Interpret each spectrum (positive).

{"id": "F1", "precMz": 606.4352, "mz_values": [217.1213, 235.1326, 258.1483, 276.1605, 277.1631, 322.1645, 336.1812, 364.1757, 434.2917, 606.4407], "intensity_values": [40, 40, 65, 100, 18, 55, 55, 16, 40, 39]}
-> Best ion formula, uncertain: C35H60NO7+. This scan alone may not settle the call. tR 8.5 min.
Assigned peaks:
- 217.1213: C14H17O2+
- 235.1326: C14H19O3+
- 258.1483: C16H20NO2+
- 276.1605: C16H22NO3+
- 322.1645: C17H24NO5+
- 336.1812: C18H26NO5+
- 364.1757: C19H26NO6+
- 434.2917: C25H40NO5+ (C10H20O2 lost)
- 606.4407: C35H60NO7+ (precursor)

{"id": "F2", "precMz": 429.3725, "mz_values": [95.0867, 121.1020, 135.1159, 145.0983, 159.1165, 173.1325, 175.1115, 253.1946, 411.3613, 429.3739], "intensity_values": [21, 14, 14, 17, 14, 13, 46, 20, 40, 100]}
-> The ion is C29H49O2+. tR 8.6 min.

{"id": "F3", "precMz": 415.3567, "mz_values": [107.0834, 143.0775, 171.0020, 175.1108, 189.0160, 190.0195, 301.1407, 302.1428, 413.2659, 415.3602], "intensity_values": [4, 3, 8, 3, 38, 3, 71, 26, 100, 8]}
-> The ion is C28H47O2+. This scan alone may not settle the call. Much of the strong signal is not assigned to this ion. tR 8.4 min.

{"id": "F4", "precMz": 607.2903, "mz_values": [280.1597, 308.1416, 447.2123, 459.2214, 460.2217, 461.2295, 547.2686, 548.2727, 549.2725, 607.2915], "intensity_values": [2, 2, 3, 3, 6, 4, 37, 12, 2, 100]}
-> Best ion formula, uncertain: C36H39N4O5+. This scan alone may not settle the call. tR 8.2 min.
Assigned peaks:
- 308.1416: C23H18N+
- 460.2217: C27H30N3O4+ (C9H9NO lost)
- 547.2686: C34H35N4O3+ (C2H4O2 lost)
- 607.2915: C36H39N4O5+ (precursor)

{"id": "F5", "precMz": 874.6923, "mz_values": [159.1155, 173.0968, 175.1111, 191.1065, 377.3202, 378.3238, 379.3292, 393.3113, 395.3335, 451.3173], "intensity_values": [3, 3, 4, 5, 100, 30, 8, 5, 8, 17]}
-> Best ion formula, uncertain: C56H92NO6+. tR 8.1 min.
Assigned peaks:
- 175.1111: C12H15O+
- 191.1065: C12H15O2+
- 377.3202: C28H41+

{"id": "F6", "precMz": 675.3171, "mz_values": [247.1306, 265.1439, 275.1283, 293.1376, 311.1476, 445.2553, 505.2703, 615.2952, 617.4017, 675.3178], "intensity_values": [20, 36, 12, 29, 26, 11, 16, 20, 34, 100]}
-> Best ion formula, uncertain: C40H43N4O6+. This scan alone may not settle the call. tR 8.1 min.
Assigned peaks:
- 247.1306: C13H17N3O2+•
- 293.1376: C16H21O5+
- 311.1476: C16H23O6+
- 445.2553: C24H35N3O5+•
- 505.2703: C30H37N2O5+ (C10H6N2O lost)
- 615.2952: C38H39N4O4+ (C2H4O2 lost)
- 675.3178: C40H43N4O6+ (precursor)

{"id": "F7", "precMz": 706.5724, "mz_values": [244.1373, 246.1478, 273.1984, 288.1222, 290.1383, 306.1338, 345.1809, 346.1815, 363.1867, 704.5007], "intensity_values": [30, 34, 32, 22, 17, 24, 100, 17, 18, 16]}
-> Likely formula C39H80NO7P ([M+H]+, ion C39H81NO7P+). This scan alone may not settle the call. tR 8.9 min.
Assigned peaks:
- 246.1478: C15H20NO2+
- 345.1809: C17H30O5P+

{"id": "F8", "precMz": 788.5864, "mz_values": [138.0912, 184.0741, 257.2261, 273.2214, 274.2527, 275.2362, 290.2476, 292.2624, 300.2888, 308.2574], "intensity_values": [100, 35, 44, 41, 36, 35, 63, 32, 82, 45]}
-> Low-mass fragments fit 138.0912 C8H12NO+. Formula: undetermined. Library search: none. tR 8.4 min.

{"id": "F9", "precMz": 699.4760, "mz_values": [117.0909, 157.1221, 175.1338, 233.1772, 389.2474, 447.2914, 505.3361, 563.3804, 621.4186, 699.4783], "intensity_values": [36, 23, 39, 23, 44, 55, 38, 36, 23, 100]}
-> Low-mass fragments fit 157.1221 C9H17O2+, 117.0909 C6H13O2+. Formula: undetermined. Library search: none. tR 8.2 min.

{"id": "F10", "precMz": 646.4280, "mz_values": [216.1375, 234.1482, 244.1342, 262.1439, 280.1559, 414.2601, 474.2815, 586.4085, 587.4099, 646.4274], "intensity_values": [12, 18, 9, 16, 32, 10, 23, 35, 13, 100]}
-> Likely formula C35H61NO8 ([M+Na]+, ion C35H61NNaO8+). tR 8.3 min.
Assigned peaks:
- 216.1375: C14H18NO+
- 234.1482: C14H20NO2+
- 244.1342: C15H18NO2+
- 262.1439: C15H20NO3+
- 414.2601: C23H37NNaO4+
- 474.2815: C25H41NNaO6+ (C10H20O2 lost)
- 646.4274: C35H61NNaO8+ (precursor)

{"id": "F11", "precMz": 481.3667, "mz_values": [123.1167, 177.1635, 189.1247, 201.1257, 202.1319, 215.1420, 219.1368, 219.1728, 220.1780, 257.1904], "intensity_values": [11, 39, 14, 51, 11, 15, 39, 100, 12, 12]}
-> Best ion formula, uncertain: C32H49O3+. This scan alone may not settle the call. tR 8.5 min.

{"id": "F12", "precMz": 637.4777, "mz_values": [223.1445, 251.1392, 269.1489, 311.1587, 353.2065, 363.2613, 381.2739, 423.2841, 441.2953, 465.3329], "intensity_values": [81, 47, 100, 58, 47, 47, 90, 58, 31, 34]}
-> The ion is C39H66NaO5+. Another ion of the same compound would help confirm this. tR 8.6 min.

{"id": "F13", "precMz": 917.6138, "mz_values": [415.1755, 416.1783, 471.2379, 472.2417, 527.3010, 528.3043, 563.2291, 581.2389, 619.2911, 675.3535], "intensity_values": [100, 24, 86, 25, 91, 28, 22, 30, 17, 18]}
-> [M+H]+ of C56H84O10; best candidate, uncertain: CC(C)(C)c1cc(CCC(=O)OCC(CO)(COC(=O)CCc2cc(C(C)(C)C)c(O)c(C(C)(C)C)c2)COC(=O)CCc2cc(C(C)(C)C)c(O)c(C(C)(C)C)c2)cc(C(C)(C)C)c1O. This scan alone may not settle the call. tR 8.7 min.
Structure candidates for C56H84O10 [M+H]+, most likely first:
- CC(C)(C)c1cc(CCC(=O)OCC(CO)(COC(=O)CCc2cc(C(C)(C)C)c(O)c(C(C)(C)C)c2)COC(=O)CCc2cc(C(C)(C)C)c(O)c(C(C)(C)C)c2)cc(C(C)(C)C)c1O 60%
- something else 40%
Assigned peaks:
- 415.1755: C23H27O7+
- 471.2379: C27H35O7+
- 527.3010: C31H43O7+
- 563.2291: C32H35O9+
- 581.2389: C32H37O10+
- 619.2911: C36H43O9+
- 675.3535: C40H51O9+

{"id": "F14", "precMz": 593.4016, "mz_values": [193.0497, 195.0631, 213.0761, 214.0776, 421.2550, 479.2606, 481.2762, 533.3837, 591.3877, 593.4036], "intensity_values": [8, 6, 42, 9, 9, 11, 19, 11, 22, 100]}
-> [M+Na]+ of C32H58O8; best candidate, uncertain: tris(2-ethylhexyl) 2-acetyloxypropane-1,2,3-tricarboxylate, CCCCC(CC)COC(=O)CC(CC(=O)OCC(CC)CCCC)(OC(C)=O)C(=O)OCC(CC)CCCC. tR 8.7 min.
Structure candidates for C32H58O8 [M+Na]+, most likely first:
- tris(2-ethylhexyl) 2-acetyloxypropane-1,2,3-tricarboxylate, CCCCC(CC)COC(=O)CC(CC(=O)OCC(CC)CCCC)(OC(C)=O)C(=O)OCC(CC)CCCC 55%
- CC(=O)OC(CC(=O)OCCCCCC(C)C)(CC(=O)OCCCCCC(C)C)C(=O)OCCCCCC(C)C 6%
- something else 39%
Assigned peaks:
- 193.0497: C10H9O4+
- 195.0631: C8H12NaO4+
- 213.0761: C10H13O5+
- 421.2550: C22H38NaO6+ (C10H20O2 lost)
- 479.2606: C24H40NaO8+ (C8H18 lost)
- 481.2762: C24H42NaO8+ (C8H16 lost)
- 533.3837: C32H53O6+ (H5NaO2 lost)
- 593.4036: C32H58NaO8+ (precursor)

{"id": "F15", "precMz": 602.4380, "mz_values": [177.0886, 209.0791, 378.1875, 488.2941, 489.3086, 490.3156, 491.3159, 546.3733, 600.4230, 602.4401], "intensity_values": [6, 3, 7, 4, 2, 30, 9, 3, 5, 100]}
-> Best ion formula, uncertain: C34H61NNaO6+. tR 8.8 min.
Assigned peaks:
- 177.0886: C9H14NaO2+
- 209.0791: C9H14NaO4+
- 378.1875: C18H29NNaO6+
- 490.3156: C26H45NNaO6+ (C8H16 lost)
- 546.3733: C30H53NNaO6+ (C4H8 lost)
- 602.4401: C34H61NNaO6+ (precursor)

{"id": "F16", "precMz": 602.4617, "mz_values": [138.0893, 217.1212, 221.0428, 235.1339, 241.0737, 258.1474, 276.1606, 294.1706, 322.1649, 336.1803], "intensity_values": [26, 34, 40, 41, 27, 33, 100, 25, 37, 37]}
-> Formula: undetermined. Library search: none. tR 8.5 min.

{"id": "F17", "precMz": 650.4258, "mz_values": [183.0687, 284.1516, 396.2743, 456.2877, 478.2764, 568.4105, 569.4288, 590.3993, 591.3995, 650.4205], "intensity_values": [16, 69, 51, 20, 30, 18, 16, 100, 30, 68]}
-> Likely formula C34H61NO9 ([M+Na]+, ion C34H61NNaO9+). tR 8.1 min.
Assigned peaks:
- 396.2743: C22H38NO5+
- 478.2764: C24H41NNaO7+ (C10H20O2 lost)
- 569.4288: C32H59NO7+•
- 590.3993: C32H57NNaO7+ (C2H4O2 lost)
- 650.4205: C34H61NNaO9+ (precursor)

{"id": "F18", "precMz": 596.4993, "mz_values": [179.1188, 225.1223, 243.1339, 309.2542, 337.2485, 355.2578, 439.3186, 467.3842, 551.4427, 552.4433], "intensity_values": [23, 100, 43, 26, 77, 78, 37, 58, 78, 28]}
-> Mass differences fit C2H7N to 551.4427. Candidate ion formulas, none certain: C34H66N3O5+, score 0.09. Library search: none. tR 8.5 min.

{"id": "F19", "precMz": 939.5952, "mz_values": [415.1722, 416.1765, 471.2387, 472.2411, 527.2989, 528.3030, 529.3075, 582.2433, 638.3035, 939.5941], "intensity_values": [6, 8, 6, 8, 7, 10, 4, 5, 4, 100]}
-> Best ion formula, uncertain: C56H84NaO10+. tR 8.7 min.
Structure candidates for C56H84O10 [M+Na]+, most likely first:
- CC(C)(C)c1cc(CCC(=O)OCC(CO)(COC(=O)CCc2cc(C(C)(C)C)c(O)c(C(C)(C)C)c2)COC(=O)CCc2cc(C(C)(C)C)c(O)c(C(C)(C)C)c2)cc(C(C)(C)C)c1O 38%
- something else 62%
Assigned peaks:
- 415.1722: C21H28NaO7+
- 471.2387: C27H35O7+
- 528.3030: C29H45NaO7+•
- 638.3035: C34H47NaO10+•
- 939.5941: C56H84NaO10+ (precursor)

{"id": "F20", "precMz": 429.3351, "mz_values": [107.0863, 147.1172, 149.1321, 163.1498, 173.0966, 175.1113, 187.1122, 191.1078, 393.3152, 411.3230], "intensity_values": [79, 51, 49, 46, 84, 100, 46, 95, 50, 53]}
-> Likely formula C28H44O3 ([M+H]+, ion C28H45O3+). tR 8.1 min.
Structure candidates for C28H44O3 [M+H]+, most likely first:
- Ergosterol peroxide, CC(C)C(C)C=CC(C)C1CCC2C1(C)CCC1C23C=CC2(CC(O)CCC12C)OO3 31%
- CC(C)CC=CC(C)C1CCC2C1(C)CCC1C23C=CC2(CC(C)(O)CCC12C)OO3 9%
- CC(C)C(C)C=CC(C)C1CCC2(C)C1CCC1C3(C)CCC(O)CC34C=CC12OO4 4%
- something else 56%
Assigned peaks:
- 107.0863: C8H11+
- 147.1172: C11H15+
- 149.1321: C11H17+
- 173.0966: C12H13O+
- 175.1113: C12H15O+
- 187.1122: C13H15O+
- 393.3152: C28H41O+ (2 H2O lost)

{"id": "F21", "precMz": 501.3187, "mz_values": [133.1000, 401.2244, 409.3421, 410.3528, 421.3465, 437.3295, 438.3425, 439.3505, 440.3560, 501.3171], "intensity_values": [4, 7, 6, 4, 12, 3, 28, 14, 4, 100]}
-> Formula: undetermined. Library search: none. tR 8.0 min.

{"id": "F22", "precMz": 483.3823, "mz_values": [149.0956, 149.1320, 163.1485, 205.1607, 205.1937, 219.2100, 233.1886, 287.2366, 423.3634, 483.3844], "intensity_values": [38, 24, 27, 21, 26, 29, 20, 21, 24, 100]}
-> Likely formula C32H50O3 ([M+H]+, ion C32H51O3+). This scan alone may not settle the call. tR 8.8 min.
Structure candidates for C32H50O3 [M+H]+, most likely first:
- CC(=O)OC1CCC2(C)C(CCC3(C)C2C(=O)C=C2C4C(C)C(C)CCC4(C)CCC23C)C1(C)C 15%
- CC(=O)OC1CCC2(C)C(CCC3(C)C2C(=O)C=C2C4CC(C)(C)CCC4(C)CCC23C)C1(C)C 8%
- CC(=O)OC1CCC2(C)C3=CC(=O)C4C5CC(C)(C)CCC5(C)CCC4(C)C3(C)CCC2C1(C)C 4%
- CC(=O)OC1CCC2(C)C(CCC3(C)C2C(=O)C=C2C4C(C(C)C)CCC4(C)CCC23C)C1(C)C 4%
- something else 69%
Assigned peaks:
- 149.0956: C10H13O+
- 149.1320: C11H17+
- 163.1485: C12H19+
- 219.2100: C16H27+
- 233.1886: C16H25O+
- 287.2366: C20H31O+ (C12H20O2 lost)
- 423.3634: C30H47O+ (C2H4O2 lost)
- 483.3844: C32H51O3+ (precursor)

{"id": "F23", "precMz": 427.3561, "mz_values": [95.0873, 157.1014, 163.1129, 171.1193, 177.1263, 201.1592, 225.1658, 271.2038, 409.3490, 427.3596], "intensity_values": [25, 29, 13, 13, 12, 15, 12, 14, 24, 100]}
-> Low-mass fragments fit 157.1014 C12H13+. Formula: undetermined. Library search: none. tR 8.5 min.

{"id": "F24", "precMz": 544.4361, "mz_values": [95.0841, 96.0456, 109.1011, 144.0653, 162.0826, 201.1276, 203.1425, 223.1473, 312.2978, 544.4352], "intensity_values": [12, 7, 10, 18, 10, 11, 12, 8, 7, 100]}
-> Best ion formula, uncertain: C34H58NO4+. This scan alone may not settle the call. tR 8.7 min.

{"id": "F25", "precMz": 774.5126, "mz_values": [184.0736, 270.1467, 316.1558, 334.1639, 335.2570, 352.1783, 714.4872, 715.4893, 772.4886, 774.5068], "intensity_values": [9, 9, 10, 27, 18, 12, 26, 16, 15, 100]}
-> Formula: undetermined. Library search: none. tR 8.8 min.

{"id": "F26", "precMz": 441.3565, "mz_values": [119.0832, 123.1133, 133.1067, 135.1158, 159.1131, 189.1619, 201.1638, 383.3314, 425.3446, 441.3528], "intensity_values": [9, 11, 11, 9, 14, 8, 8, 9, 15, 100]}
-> Formula: undetermined. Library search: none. tR 8.1 min.

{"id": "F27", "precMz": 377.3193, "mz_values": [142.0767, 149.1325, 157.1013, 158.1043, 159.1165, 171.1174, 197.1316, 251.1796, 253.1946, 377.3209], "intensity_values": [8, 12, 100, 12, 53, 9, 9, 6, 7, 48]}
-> Best ion formula, uncertain: C28H41+. tR 8.1 min.
Assigned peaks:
- 149.1325: C11H17+
- 157.1013: C12H13+
- 159.1165: C12H15+
- 171.1174: C13H15+
- 197.1316: C15H17+ (C13H24 lost)
- 251.1796: C19H23+ (C9H18 lost)
- 253.1946: C19H25+ (C9H16 lost)
- 377.3209: C28H41+ (precursor)

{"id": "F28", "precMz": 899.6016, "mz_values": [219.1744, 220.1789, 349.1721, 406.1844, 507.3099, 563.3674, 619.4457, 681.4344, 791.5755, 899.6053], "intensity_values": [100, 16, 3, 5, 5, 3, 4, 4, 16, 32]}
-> Best ion formula, uncertain: C56H83O9+. Another ion of the same compound would help confirm this. tR 8.7 min.
Assigned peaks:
- 219.1744: C15H23O+
- 507.3099: C32H43O5+
- 899.6053: C56H83O9+ (precursor)

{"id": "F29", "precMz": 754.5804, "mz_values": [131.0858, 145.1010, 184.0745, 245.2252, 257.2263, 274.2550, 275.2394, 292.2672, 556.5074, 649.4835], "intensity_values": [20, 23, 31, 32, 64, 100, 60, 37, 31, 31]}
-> Low-mass fragments fit 145.1010 C11H13+, 131.0858 C10H11+. Formula: undetermined. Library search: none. tR 8.5 min.

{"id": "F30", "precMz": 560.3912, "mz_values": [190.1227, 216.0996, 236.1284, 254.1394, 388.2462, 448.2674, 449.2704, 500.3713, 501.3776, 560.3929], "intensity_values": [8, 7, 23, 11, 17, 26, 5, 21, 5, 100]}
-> Likely formula C31H55NO6 ([M+Na]+, ion C31H55NNaO6+). tR 8.4 min.
Assigned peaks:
- 190.1227: C12H16NO+
- 216.0996: C11H15NNaO2+
- 236.1284: C13H18NO3+
- 254.1394: C13H20NO4+
- 388.2462: C21H35NNaO4+ (C10H20O2 lost)
- 448.2674: C23H39NNaO6+ (C8H16 lost)
- 500.3713: C29H51NNaO4+ (C2H4O2 lost)
- 560.3929: C31H55NNaO6+ (precursor)

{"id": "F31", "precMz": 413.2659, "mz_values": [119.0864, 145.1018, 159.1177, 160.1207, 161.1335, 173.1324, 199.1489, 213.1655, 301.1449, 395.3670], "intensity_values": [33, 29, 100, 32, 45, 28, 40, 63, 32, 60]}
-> The ion is C24H38NaO4+. This scan alone may not settle the call. tR 8.4 min.

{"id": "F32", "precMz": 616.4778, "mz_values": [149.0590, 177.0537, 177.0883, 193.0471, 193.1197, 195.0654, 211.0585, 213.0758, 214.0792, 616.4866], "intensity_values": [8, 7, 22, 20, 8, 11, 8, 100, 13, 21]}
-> Reads as siloxane background ion. This scan alone may not settle the call. tR 8.7 min.

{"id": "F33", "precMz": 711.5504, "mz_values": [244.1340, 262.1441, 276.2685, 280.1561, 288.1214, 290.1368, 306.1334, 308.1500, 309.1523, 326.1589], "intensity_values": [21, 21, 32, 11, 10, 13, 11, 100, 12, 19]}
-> Candidate ion formulas, none certain: C40H75N2O8+, score 0.34. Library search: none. tR 8.8 min.

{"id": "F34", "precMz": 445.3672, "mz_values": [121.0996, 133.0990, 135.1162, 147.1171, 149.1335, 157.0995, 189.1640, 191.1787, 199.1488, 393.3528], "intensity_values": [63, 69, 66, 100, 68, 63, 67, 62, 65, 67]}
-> Likely formula C29H48O3 ([M+H]+, ion C29H49O3+). tR 8.3 min.
Assigned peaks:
- 135.1162: C10H15+
- 147.1171: C11H15+
- 189.1640: C14H21+
- 191.1787: C14H23+
- 199.1488: C15H19+

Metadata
Organism: Atta texana
Acquired on: maXis
Study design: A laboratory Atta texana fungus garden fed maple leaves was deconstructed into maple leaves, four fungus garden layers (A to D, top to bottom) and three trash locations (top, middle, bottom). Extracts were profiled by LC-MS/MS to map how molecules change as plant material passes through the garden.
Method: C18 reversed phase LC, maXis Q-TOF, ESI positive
Extract: dichloromethane-methanol (2:1)
Setting: fungus garden layer B
Material: fungus garden
Title: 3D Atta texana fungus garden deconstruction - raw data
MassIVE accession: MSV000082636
